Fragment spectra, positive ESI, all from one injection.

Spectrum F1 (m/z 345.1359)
mz 165.070 abund 31
mz 166.078 abund 97
mz 201.046 abund 999 (C13H10Cl+ (piece *C(c1ccccc1)c1ccc(Cl)cc1))
mz 202.050 abund 156
mz 203.043 abund 215
Result: [M+H]+ of C19H21ClN2O2, probably De(carboxymethoxy) cetirizine acetic acid, O=C(O)CN1CCN(C(c2ccccc2)c2ccc(Cl)cc2)CC1. Class: Benzene and substituted derivatives. Confidence 0.77. RT = 3.7 min.
Ranked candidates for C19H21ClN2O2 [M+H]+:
De(carboxymethoxy) cetirizine acetic acid, O=C(O)CN1CCN(C(c2ccccc2)c2ccc(Cl)cc2)CC1 77%
none of these 23%

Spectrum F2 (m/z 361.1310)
mz 80.948 abund 66
mz 90.977 abund 296
mz 143.081 abund 244 (C6H11N2O2+)
mz 158.964 abund 138
mz 166.078 abund 97
mz 201.046 abund 999 (C13H10Cl+)
mz 202.050 abund 146
mz 203.043 abund 236
mz 240.057 abund 75 (C15H11ClN+)
mz 361.131 abund 64 (precursor)
Result: C19H22ClN2O3+; most likely C19H21ClN2O3 as [M+H]+. No structure assigned. Confidence 0.87. RT = 4.2 min.
Ranked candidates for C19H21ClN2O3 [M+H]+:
O=C(O)C[N+]1([O-])CCN(C(c2ccccc2)c2ccc(Cl)cc2)CC1 (in silico) 22%
none of these 78%

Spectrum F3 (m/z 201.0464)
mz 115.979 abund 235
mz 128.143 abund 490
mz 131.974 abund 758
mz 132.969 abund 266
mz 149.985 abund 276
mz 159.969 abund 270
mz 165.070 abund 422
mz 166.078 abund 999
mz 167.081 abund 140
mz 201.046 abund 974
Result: Best ion formula, uncertain: C13H10Cl+. This spectrum alone may not be enough to confirm it. Some main peaks are unassigned, so the spectrum may be mixed. RT = 3.2 min

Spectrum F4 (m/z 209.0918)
mz 80.948 abund 396
mz 82.945 abund 121
mz 129.018 abund 110
mz 145.907 abund 73
mz 149.071 abund 571 (C8H9N2O+ loss of C2H4O2)
mz 151.039 abund 230 (C8H7O3+ loss of C2H6N2)
mz 167.081 abund 999 (C8H11N2O2+ loss of C2H2O)
mz 191.081 abund 298 (C10H11N2O2+ loss of H2O)
mz 192.102 abund 87
mz 209.091 abund 99 (precursor)
Result: Best ion formula, uncertain: C10H13N2O3+. Confidence 0.76. RT = 0.9 min

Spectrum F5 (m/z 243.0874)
mz 84.924 abund 10
mz 91.889 abund 12
mz 106.951 abund 9
mz 107.967 abund 13
mz 121.101 abund 10
mz 172.087 abund 120 (C10H10N3+ loss of C2HNO2)
mz 173.090 abund 10
mz 200.081 abund 20 (C11H10N3O+ loss of HNCO)
mz 216.076 abund 120 (C11H10N3O2+ loss of HCN)
mz 243.087 abund 999 (precursor)
Result: [M+H]+ of C12H10N4O2, probably lumichrome, Cc1cc2nc3[nH]c(=O)[nH]c(=O)c3nc2cc1C. Class: Pteridines and derivatives. A better scan would help confirm this. Confidence 0.88. RT = 3.0 min.
Ranked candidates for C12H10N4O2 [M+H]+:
lumichrome, Cc1cc2nc3[nH]c(=O)[nH]c(=O)c3nc2cc1C 88%
none of these 12%

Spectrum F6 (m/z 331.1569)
mz 149.059 abund 22
mz 165.070 abund 31
mz 166.078 abund 92
mz 201.046 abund 999 (C13H10Cl+ (piece *C(c1ccccc1)c1ccc(Cl)cc1))
mz 202.050 abund 172
mz 203.043 abund 230
Result: [M+H]+ of C19H23ClN2O, probably 2-[4-[(4-chlorophenyl)-phenylmethyl]piperazin-1-yl]ethanol, OCCN1CCN(C(c2ccccc2)c2ccc(Cl)cc2)CC1. Class: Benzene and substituted derivatives. Confidence 0.74. RT = 3.7 min.
Ranked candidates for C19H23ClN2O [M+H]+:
2-[4-[(4-chlorophenyl)-phenylmethyl]piperazin-1-yl]ethanol, OCCN1CCN(C(c2ccccc2)c2ccc(Cl)cc2)CC1 74%
none of these 26%

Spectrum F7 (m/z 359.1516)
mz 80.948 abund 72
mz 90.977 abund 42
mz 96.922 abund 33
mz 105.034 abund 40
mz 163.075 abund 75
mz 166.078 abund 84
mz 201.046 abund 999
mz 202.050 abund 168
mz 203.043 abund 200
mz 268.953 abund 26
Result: Candidate ion formulas, none certain: C20H24ClN2O2+ (score 0.36, explains 44%). RT = 3.9 min

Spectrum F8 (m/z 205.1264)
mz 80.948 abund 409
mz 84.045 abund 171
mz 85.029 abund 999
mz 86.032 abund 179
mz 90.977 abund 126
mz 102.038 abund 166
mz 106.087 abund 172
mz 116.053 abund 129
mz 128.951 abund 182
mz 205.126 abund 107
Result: Ion formula C9H18NO4+; adduct and structure open. What was isolated is the M+1 isotope of that ion. Confidence 0.95. RT = 0.3 min

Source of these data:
Species: Homo sapiens
Instrument: Q Exactive
Study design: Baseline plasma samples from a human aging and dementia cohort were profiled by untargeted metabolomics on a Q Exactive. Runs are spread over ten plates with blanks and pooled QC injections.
Material: blood plasma
Title: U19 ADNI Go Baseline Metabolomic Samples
Keywords: plasma
